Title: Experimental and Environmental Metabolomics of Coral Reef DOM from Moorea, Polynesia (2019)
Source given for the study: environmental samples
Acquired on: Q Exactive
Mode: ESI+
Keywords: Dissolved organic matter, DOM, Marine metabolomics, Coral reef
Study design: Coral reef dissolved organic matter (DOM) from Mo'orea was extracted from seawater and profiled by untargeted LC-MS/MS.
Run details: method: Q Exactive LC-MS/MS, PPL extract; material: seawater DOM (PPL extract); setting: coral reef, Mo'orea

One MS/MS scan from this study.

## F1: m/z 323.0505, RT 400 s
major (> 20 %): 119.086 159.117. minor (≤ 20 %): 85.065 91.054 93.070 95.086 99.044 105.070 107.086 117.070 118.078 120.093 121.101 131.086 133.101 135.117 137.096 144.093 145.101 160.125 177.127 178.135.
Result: Low-mass fragments fit 119.086 C9H11+, 107.086 C8H11+, 105.070 C8H9+, 95.086 C7H11+, 93.070 C7H9+, 85.065 C5H9O+. Tentative formulas, best first: C16H16ClO3S+, score 0.10.
